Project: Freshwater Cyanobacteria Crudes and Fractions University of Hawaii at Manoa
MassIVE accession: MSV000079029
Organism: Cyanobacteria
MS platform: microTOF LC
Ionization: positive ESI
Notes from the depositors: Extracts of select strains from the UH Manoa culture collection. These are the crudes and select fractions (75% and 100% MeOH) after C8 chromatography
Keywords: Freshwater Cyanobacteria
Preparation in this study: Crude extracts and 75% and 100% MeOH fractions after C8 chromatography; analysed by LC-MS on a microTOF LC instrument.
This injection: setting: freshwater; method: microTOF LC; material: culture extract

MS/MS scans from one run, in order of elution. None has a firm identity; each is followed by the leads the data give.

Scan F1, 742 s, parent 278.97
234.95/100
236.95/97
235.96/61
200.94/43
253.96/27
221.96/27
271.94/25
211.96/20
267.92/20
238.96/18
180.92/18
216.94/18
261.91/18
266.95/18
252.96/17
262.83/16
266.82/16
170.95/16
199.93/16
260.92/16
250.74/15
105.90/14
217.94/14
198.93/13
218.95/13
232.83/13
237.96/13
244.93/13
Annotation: Reads as inorganic or metal-containing ion.

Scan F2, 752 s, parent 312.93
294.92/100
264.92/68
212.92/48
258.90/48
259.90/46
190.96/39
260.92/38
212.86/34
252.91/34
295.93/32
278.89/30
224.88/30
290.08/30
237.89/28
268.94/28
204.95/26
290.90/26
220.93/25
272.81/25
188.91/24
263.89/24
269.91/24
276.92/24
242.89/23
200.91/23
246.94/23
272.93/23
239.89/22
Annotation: Reads as inorganic or metal-containing ion.

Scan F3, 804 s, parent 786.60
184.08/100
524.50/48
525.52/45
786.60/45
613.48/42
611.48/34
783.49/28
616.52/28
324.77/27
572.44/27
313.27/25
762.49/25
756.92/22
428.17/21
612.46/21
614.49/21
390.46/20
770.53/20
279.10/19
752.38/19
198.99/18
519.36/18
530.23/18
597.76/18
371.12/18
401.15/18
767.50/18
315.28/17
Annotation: Ion formula probably C44H85NO8P+. A better scan would help confirm this.

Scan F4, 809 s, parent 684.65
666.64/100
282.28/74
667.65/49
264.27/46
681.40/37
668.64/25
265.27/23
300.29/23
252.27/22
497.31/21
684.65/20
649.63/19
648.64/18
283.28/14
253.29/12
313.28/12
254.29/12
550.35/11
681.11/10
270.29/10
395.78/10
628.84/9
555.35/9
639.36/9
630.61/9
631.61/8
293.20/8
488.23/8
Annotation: Probably Cer 42:0;O4, C42H85NO5, as [M+H]+.
